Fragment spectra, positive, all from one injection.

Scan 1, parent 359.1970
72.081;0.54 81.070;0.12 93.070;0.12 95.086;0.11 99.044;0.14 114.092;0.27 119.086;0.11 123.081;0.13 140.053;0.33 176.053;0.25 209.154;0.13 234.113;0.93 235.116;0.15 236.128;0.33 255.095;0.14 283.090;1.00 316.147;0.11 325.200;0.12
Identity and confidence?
Ion formula probably C20H27N2O4+. Another ion of the same compound would help confirm this. Confidence 0.58. Observed at 3.5 min.
Peak formulas, by exact mass: 72.081 C4H10N+ | 81.070 C6H9+ | 93.070 C7H9+ | 95.086 C7H11+ | 99.044 C5H7O2+ | 114.092 C6H12NO+ | 119.086 C9H11+ | 123.081 C8H11O+ | 209.154 C13H21O2+ | 234.113 C13H16NO3+ | 236.128 C13H18NO3+

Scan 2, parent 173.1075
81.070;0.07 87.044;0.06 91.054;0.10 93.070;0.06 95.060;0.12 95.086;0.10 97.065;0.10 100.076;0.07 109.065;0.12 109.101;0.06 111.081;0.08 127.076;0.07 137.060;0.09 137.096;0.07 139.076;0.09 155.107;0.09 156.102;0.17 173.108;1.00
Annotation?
Ion formula probably C11H13N2+. The call may need more than this one scan. Observed at 1.8 min.

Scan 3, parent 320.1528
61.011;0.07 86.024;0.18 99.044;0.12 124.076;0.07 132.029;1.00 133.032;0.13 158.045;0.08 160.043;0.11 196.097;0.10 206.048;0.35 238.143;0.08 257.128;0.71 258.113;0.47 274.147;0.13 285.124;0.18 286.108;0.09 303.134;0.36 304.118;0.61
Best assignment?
Losses from the precursor: CH2O2 to 274.147. Small ions: 124.076 C7H10NO+, 99.044 C5H7O2+, 86.024 C3H4NO2+. Observed at 3.0 min.

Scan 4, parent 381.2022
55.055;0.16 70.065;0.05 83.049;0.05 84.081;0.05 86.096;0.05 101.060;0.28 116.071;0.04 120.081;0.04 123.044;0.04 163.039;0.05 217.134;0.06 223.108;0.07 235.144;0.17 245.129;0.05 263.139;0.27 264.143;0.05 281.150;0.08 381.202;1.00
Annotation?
Tentative formulas, best first: C19H29N2O6+ (score 0.72, explains 96%). If right, neutral C19H28N2O6, [M+H]+. If C19H29N2O6+: assigned ions: 281.150 C14H21N2O4+, 263.139 C14H19N2O3+, 245.129 C14H17N2O2+, 235.144 C13H19N2O2+, 223.108 C11H15N2O3+, 217.134 C13H17N2O+, 163.039 C9H7O3+, 123.044 C7H7O2+, 120.081 C8H10N+, 116.071 C5H10NO2+, 101.060 C5H9O2+, 86.096 C5H12N+, 84.081 C5H10N+, 83.049 C5H7O+, 70.065 C4H8N+, 55.055 C4H7+. Losses from the precursor: C6H10O4 to 235.144. Observed at 2.4 min.

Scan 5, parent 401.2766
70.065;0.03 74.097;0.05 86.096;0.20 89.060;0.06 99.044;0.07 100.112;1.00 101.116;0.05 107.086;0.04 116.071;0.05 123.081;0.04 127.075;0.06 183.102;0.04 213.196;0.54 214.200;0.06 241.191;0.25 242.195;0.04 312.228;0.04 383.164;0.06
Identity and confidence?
Small ions: 127.075 C7H11O2+, 100.112 C6H14N+, 99.044 C5H7O2+, 89.060 C4H9O2+, 86.096 C5H12N+, 74.097 C4H12N+. Possible markers: 86.096 (leucine or isoleucine immonium). Observed at 3.0 min.

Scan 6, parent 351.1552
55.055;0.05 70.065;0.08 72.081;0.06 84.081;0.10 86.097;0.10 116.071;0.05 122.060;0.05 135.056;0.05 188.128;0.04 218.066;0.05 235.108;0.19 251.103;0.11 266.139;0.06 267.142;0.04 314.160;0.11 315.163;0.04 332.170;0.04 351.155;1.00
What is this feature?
Ion formula probably C17H23N2O6+. Confidence 0.65. Observed at 1.9 min.
Peak formulas, by exact mass: 55.055 C4H7+ | 70.065 C4H8N+ | 72.081 C4H10N+ | 84.081 C5H10N+ | 86.097 C5H12N+ | 116.071 C5H10NO2+ | 122.060 C7H8NO+ | 135.056 C7H7N2O+ | 188.128 C9H18NO3+ | 218.066 C8H12NO6+ | 235.108 C12H15N2O3+ | 251.103 C12H15N2O4+ | 266.139 C14H20NO4+ | 351.155 C17H23N2O6+ precursor

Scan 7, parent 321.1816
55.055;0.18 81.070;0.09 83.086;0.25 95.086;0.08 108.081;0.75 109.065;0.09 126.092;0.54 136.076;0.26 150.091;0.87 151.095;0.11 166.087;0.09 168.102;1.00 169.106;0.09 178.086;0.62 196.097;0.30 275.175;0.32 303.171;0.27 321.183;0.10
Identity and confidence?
Ion C17H25N2O4+, likely [M+H]+ of C17H24N2O4; structure open. Confidence 0.90. Observed at 3.4 min.
Peak formulas, by exact mass: 55.055 C4H7+ | 81.070 C6H9+ | 83.086 C6H11+ | 95.086 C7H11+ | 108.081 C7H10N+ | 109.065 C7H9O+ | 126.092 C7H12NO+ | 136.076 C8H10NO+ | 150.091 C9H12NO+ | 166.087 C9H12NO2+ | 168.102 C9H14NO2+ | 178.086 C10H12NO2+ | 196.097 C10H14NO3+ | 275.175 C16H23N2O2+ | 303.171 C17H23N2O3+ | 321.183 C17H25N2O4+ precursor

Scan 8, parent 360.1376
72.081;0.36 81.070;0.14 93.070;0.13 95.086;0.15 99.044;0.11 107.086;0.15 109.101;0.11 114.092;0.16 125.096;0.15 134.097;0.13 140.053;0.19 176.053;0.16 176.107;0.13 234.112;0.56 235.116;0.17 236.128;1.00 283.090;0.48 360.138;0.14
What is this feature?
Tentative formulas, best first: C18H22N3O3S+ (score 0.86, explains 96%). If right, neutral C18H21N3O3S, [M+H]+. If C18H22N3O3S+: fragment formulas: 283.090 C16H15N2OS+, 236.128 C13H18NO3+, 234.112 C13H16NO3+, 176.107 C11H14NO+, 176.053 C10H10NS+, 140.053 C7H10NS+, 134.097 C9H12N+, 125.096 C8H13O+, 114.092 C6H12NO+, 109.101 C8H13+, 107.086 C8H11+, 99.044 C5H7O2+, 95.086 C7H11+, 93.070 C7H9+, 81.070 C6H9+, 72.081 C4H10N+. Observed at 3.6 min.

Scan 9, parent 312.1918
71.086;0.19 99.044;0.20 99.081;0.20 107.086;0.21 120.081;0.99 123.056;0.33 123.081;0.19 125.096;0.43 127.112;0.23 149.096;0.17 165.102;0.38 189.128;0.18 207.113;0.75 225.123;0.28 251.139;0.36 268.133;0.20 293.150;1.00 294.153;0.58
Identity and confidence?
Tentative formulas, best first: C15H26N3O4+ (score 0.30, explains 81%). Small ions: 165.102 C9H13N2O+, 149.096 C10H13O+, 127.112 C8H15O+, 125.096 C8H13O+, 123.081 C8H11O+, 123.056 C6H7N2O+, 120.081 C8H10N+, 107.086 C8H11+, 99.081 C6H11O+, 99.044 C5H7O2+, 71.086 C5H11+. Possible markers: 120.081 (phenylalanine immonium). Observed at 2.7 min.

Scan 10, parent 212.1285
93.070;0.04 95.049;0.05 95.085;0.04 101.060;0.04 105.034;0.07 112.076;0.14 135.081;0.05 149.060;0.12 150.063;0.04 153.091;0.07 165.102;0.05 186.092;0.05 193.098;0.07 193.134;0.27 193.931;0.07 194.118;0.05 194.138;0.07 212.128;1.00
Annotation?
Ion formula probably C11H18NO3+. Confidence 0.59. Observed at 1.9 min.
Peak formulas, by exact mass: 93.070 C7H9+ | 95.049 C6H7O+ | 95.085 C7H11+ | 101.060 C5H9O2+ | 105.034 C7H5O+ | 112.076 C6H10NO+ | 135.081 C9H11O+ | 149.060 C9H9O2+ | 153.091 C9H13O2+ | 194.118 C11H16NO2+ | 212.128 C11H18NO3+ precursor

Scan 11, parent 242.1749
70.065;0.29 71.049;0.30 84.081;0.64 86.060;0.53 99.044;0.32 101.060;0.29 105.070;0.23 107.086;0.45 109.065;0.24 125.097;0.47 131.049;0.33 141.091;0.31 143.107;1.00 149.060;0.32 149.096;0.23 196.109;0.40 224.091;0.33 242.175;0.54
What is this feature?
Ion formula probably C13H24NO3+. Confidence 0.86. Observed at 1.9 min.
Peak formulas, by exact mass: 70.065 C4H8N+ | 71.049 C4H7O+ | 84.081 C5H10N+ | 86.060 C4H8NO+ | 99.044 C5H7O2+ | 101.060 C5H9O2+ | 105.070 C8H9+ | 107.086 C8H11+ | 109.065 C7H9O+ | 125.097 C8H13O+ | 131.049 C9H7O+ | 141.091 C8H13O2+ | 143.107 C8H15O2+ | 149.096 C10H13O+ | 242.175 C13H24NO3+ precursor

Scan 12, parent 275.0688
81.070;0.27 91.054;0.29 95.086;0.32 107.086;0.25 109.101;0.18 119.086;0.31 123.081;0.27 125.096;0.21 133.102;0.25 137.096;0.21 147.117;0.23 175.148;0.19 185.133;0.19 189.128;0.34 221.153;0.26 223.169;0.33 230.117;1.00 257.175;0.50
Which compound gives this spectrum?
Small ions: 137.096 C9H13O+, 133.102 C10H13+, 125.096 C8H13O+, 123.081 C8H11O+, 119.086 C9H11+, 109.101 C8H13+, 107.086 C8H11+, 95.086 C7H11+, 91.054 C7H7+, 81.070 C6H9+. Possible markers: 91.054 (benzyl or tropylium). Observed at 3.5 min.

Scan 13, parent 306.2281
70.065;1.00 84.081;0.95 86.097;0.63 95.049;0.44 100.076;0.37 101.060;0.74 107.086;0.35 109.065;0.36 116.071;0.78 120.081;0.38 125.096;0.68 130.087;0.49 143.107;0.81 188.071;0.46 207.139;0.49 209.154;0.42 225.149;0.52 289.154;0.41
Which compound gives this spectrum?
Ion formula probably C15H32NO5+. A better scan would help confirm this. Confidence 0.67. Observed at 2.1 min.
Peak formulas, by exact mass: 70.065 C4H8N+ | 84.081 C5H10N+ | 86.097 C5H12N+ | 95.049 C6H7O+ | 100.076 C5H10NO+ | 101.060 C5H9O2+ | 107.086 C8H11+ | 109.065 C7H9O+ | 116.071 C5H10NO2+ | 120.081 C8H10N+ | 125.096 C8H13O+ | 130.087 C6H12NO2+ | 143.107 C8H15O2+ | 207.139 C13H19O2+ | 209.154 C13H21O2+ | 225.149 C13H21O3+

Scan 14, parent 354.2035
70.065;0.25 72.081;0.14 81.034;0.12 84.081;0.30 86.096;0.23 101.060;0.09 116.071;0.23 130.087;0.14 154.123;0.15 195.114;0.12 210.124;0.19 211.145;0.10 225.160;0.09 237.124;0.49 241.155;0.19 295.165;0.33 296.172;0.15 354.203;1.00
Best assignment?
Tentative formulas, best first: C17H28N3O5+ (score 0.68, explains 92%). If right, neutral C17H27N3O5, [M+H]+. If C17H28N3O5+: assigned ions: 295.165 C15H23N2O4+, 241.155 C12H21N2O3+, 237.124 C12H17N2O3+, 225.160 C12H21N2O2+, 211.145 C11H19N2O2+, 210.124 C10H16N3O2+, 195.114 C10H15N2O2+, 154.123 C9H16NO+, 130.087 C6H12NO2+, 116.071 C5H10NO2+, 101.060 C5H9O2+, 86.096 C5H12N+, 84.081 C5H10N+, 81.034 C5H5O+, 72.081 C4H10N+, 70.065 C4H8N+. Losses from the precursor: C5H7NO3 to 225.160. Observed at 2.1 min.

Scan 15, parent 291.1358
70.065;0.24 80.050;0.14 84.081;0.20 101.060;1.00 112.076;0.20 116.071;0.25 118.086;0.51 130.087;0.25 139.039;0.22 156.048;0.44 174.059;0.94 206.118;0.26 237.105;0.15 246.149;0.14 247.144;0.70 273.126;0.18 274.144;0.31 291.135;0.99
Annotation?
Losses from the precursor: H2O to 273.126, 3 H2O to 237.105. Small ions: 139.039 C7H7O3+, 130.087 C6H12NO2+, 118.086 C5H12NO2+, 116.071 C5H10NO2+, 112.076 C6H10NO+, 101.060 C5H9O2+, 84.081 C5H10N+, 80.050 C5H6N+, 70.065 C4H8N+. Possible markers: 84.081 (lysine or pipecolate immonium), 70.065 (proline immonium). Observed at 2.1 min.

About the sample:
Species: Homo sapiens
Mass spectrometer: Q Exactive
Study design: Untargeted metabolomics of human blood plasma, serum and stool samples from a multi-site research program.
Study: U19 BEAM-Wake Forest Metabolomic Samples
